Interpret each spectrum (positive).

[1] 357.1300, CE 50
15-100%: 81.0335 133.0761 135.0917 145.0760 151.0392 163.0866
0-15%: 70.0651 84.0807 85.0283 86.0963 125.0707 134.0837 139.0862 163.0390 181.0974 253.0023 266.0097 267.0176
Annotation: Likely formula C15H20N2O8 ([M+H]+, ion C15H21N2O8+). Estimated probability 0.80.
Peak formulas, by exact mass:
  181.0974 = C9H13N2O2+
  163.0866 = C9H11N2O+
  163.0390 = C9H7O3+
  151.0392 = C8H7O3+
  145.0760 = C9H9N2+
  139.0862 = C7H11N2O+
  135.0917 = C8H11N2+
  133.0761 = C8H9N2+
  125.0707 = C6H9N2O+
  86.0963 = C5H12N+
  85.0283 = C4H5O2+
  84.0807 = C5H10N+
  81.0335 = C5H5O+
  70.0651 = C4H8N+

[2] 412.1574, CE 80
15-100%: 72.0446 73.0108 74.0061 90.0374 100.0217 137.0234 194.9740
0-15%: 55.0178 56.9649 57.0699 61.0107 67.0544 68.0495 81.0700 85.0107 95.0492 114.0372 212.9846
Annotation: Small ions: 95.0492 C6H7O+, 81.0700 C6H9+, 72.0446 C3H6NO+, 68.0495 C4H6N+, 67.0544 C5H7+, 57.0699 C4H9+, 55.0178 C3H3O+.

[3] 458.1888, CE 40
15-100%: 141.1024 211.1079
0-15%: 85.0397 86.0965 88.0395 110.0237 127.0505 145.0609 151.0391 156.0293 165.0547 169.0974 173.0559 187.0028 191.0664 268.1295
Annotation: Likely formula C18H27N5O9 ([M+H]+, ion C18H28N5O9+). Class: Polypeptides. This scan alone may not settle the call. Estimated probability 0.91.
Peak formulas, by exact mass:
  268.1295 = C12H18N3O4+
  211.1079 = C10H15N2O3+
  191.0664 = C6H11N2O5+
  173.0559 = C6H9N2O4+
  165.0547 = C9H9O3+
  156.0293 = C6H6NO4+
  151.0391 = C8H7O3+
  141.1024 = C7H13N2O+
  127.0505 = C5H7N2O2+
  88.0395 = C3H6NO2+
  86.0965 = C5H12N+

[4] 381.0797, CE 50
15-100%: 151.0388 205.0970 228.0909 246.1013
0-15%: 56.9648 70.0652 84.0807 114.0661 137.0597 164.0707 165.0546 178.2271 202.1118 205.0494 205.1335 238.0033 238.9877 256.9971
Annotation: Small ions: 151.0388 C8H7O3+, 114.0661 C4H8N3O+, 84.0807 C5H10N+, 70.0652 C4H8N+.

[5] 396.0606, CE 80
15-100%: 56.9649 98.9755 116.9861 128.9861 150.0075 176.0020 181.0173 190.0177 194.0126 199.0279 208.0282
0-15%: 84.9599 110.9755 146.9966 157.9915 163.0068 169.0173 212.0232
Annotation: Reads as calcium adduct ion (CaC15H18NO9+). Estimated probability 0.81.

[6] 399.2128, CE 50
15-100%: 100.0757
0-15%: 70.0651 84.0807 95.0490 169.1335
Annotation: Tentative formulas, best first: C19H31N2O7+ (100% of fragment height). Top candidate: [M+H]+ of C19H30N2O7. Assuming C19H31N2O7+: fragment formulas: 169.1335 C9H17N2O+, 100.0757 C5H10NO+.

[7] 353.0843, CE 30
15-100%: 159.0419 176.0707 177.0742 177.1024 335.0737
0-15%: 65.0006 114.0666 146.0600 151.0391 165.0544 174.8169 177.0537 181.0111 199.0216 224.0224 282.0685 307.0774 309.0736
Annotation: Precursor loses H2O to 335.0737.

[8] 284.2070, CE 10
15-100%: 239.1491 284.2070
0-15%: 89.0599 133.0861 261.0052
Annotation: Likely formula C12H26O6 ([M+NH4]+, ion C12H30NO6+). Class: Organooxygen compounds. Estimated probability 0.83.
Peak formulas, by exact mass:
  284.2070 = C12H30NO6+ (precursor)
  239.1491 = C10H23O6+ loss of C2H7N
  133.0861 = C6H13O3+
Candidates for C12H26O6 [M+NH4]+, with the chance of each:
  3,6,9,12,15-Pentaoxaheptadecan-1-ol, CCOCCOCCOCCOCCOCCO: 0.29
  none of these: 0.71

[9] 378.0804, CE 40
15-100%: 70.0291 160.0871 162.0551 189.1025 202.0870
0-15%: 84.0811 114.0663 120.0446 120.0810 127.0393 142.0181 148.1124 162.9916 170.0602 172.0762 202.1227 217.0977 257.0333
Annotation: Small ions: 160.0871 C9H10N3+, 148.1124 C10H14N+, 127.0393 C6H7O3+, 120.0810 C8H10N+, 114.0663 C4H8N3O+, 84.0811 C5H10N+, 70.0291 C3H4NO+.

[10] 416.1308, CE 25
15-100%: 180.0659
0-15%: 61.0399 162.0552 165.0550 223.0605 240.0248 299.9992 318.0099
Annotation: Tentative formulas, best first: C16H22N3O10+ (94% of fragment height). Top candidate: [M+H]+ of C16H21N3O10. Assuming C16H22N3O10+: fragments: 299.9992 C10H6NO10+, 180.0659 C9H10NO3+, 162.0552 C9H8NO2+.

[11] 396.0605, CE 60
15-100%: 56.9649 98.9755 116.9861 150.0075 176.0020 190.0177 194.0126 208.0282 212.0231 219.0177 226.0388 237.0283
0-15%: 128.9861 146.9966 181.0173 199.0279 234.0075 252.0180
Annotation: Reads as calcium adduct ion (CaC15H18NO9+). Estimated probability 0.81.

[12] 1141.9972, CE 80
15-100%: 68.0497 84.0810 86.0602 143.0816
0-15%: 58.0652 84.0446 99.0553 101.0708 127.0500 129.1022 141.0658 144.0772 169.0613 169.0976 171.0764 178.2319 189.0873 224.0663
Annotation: Small ions: 171.0764 C7H11N2O3+, 169.0613 C7H9N2O3+, 143.0816 C6H11N2O2+, 141.0658 C6H9N2O2+, 127.0500 C5H7N2O2+, 99.0553 C4H7N2O+, 86.0602 C4H8NO+, 84.0810 C5H10N+, 84.0446 C4H6NO+, 68.0497 C4H6N+. Commonly read as 84.0810 (lysine or pipecolate immonium), though other structures fit.

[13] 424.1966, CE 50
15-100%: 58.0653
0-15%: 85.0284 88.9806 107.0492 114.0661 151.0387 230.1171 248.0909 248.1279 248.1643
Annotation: Tentative composition C21H30NO8+. Estimated probability 0.69.
Peak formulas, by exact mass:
  248.1643 = C15H22NO2+
  151.0387 = C8H7O3+
  58.0653 = C3H8N+

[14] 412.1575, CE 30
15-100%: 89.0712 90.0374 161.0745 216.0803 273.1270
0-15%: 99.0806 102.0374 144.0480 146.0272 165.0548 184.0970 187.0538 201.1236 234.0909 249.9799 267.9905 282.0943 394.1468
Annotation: Tentative formulas, best first: C15H30N3O6S2+ (94% of fragment height). Precursor loses H2O to 394.1468. Small ions: 89.0712 C3H9N2O+.

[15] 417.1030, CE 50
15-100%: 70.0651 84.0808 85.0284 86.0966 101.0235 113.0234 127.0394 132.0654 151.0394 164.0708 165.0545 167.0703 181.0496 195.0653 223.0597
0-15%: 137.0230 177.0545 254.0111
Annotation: Small ions: 132.0654 C5H10NO3+, 127.0394 C6H7O3+, 113.0234 C5H5O3+, 101.0235 C4H5O3+, 86.0966 C5H12N+, 85.0284 C4H5O2+, 84.0808 C5H10N+, 70.0651 C4H8N+. Commonly read as 86.0966 (leucine or isoleucine immonium), 84.0808 (lysine or pipecolate immonium), 70.0651 (proline immonium), though other structures fit.

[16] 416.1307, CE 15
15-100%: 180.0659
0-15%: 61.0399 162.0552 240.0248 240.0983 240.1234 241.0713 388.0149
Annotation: Tentative formulas, best first: C16H22N3O10+ (85% of fragment height). Top candidate: [M+H]+ of C16H21N3O10. Assuming C16H22N3O10+: main product ions: 241.0713 C11H13O6+, 240.0248 C8H6N3O6+, 180.0659 C9H10NO3+.

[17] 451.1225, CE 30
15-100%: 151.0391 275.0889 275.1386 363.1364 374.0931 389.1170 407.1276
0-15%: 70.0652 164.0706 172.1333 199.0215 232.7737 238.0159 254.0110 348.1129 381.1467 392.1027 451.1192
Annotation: Small ions: 172.1333 C9H18NO2+.

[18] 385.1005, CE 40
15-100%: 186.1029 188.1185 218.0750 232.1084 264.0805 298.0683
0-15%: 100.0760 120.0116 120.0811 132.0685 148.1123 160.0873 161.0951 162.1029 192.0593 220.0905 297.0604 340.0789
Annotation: Likely formula C15H20N4O4S2 ([M+H]+, ion C15H21N4O4S2+). Class: Carboxylic acids and derivatives. This scan alone may not settle the call. Estimated probability 0.89.
Peak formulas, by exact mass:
  340.0789 = C14H18N3O3S2+ loss of CH3NO
  298.0683 = C12H16N3O2S2+ loss of C3H5NO2
  264.0805 = C12H14N3O2S+
  232.1084 = C12H14N3O2+
  218.0750 = C11H12N3S+
  192.0593 = C9H10N3S+
  188.1185 = C11H14N3+
  186.1029 = C11H12N3+
  162.1029 = C9H12N3+
  160.0873 = C9H10N3+
  120.0811 = C8H10N+

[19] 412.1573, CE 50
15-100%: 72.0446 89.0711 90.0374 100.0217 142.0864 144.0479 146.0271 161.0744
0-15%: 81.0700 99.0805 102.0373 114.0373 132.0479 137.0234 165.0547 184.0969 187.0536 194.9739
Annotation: Small ions: 142.0864 C7H12NO2+, 99.0805 C6H11O+, 89.0711 C3H9N2O+, 81.0700 C6H9+, 72.0446 C3H6NO+.

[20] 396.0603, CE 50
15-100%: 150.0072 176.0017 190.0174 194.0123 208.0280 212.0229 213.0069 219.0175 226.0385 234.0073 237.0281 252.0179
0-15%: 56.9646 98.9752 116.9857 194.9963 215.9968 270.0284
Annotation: Reads as calcium adduct ion (CaC15H18NO9+). Estimated probability 0.81.

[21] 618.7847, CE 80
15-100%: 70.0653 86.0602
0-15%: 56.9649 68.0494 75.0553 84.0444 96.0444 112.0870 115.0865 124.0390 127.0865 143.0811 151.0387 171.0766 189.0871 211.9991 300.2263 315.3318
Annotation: Small ions: 171.0766 C7H11N2O3+, 127.0865 C6H11N2O+, 115.0865 C5H11N2O+, 112.0870 C5H10N3+, 96.0444 C5H6NO+, 86.0602 C4H8NO+, 84.0444 C4H6NO+, 75.0553 C2H7N2O+, 70.0653 C4H8N+, 68.0494 C4H6N+. Commonly read as 70.0653 (proline immonium), though other structures fit.

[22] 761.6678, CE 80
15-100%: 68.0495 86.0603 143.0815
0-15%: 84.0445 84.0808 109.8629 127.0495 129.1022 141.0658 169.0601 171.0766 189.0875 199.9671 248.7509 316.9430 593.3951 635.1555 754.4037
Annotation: Small ions: 171.0766 C7H11N2O3+, 143.0815 C6H11N2O2+, 141.0658 C6H9N2O2+, 129.1022 C6H13N2O+, 86.0603 C4H8NO+, 84.0808 C5H10N+, 84.0445 C4H6NO+, 68.0495 C4H6N+.

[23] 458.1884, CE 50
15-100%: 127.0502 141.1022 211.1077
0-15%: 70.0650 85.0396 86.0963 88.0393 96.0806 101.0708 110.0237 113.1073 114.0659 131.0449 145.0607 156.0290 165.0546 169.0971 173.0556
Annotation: Composition C18H28N5O9+; not identified further. Class: Polypeptides. This scan alone may not settle the call. Estimated probability 0.97.
Peak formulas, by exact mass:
  211.1077 = C10H15N2O3+
  173.0556 = C6H9N2O4+
  169.0971 = C8H13N2O2+
  156.0290 = C6H6NO4+
  141.1022 = C7H13N2O+
  127.0502 = C5H7N2O2+
  113.1073 = C6H13N2+
  110.0237 = C5H4NO2+
  96.0806 = C6H10N+
  88.0393 = C3H6NO2+
  86.0963 = C5H12N+
  85.0396 = C3H5N2O+

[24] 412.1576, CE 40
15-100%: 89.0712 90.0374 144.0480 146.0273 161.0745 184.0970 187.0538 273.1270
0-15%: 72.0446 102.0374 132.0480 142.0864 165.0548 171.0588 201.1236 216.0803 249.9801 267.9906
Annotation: Tentative formulas, best first: C15H30N3O6S2+ (93% of fragment height). Small ions: 142.0864 C7H12NO2+, 89.0712 C3H9N2O+, 72.0446 C3H6NO+.

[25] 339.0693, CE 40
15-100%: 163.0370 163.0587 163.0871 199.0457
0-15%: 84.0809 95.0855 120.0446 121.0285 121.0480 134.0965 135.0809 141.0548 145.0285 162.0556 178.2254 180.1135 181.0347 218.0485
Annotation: Likely formula C13H16O9 ([M+Na]+, ion C13H16NaO9+). This scan alone may not settle the call. Estimated probability 0.75.
Peak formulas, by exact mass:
  199.0457 = C5H11O8+
  163.0370 = C7H8NaO3+
  145.0285 = C9H5O2+
  141.0548 = C7H9O3+
  121.0285 = C7H5O2+
  95.0855 = C7H11+

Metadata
Organism listed for the study: Homo sapiens
Study: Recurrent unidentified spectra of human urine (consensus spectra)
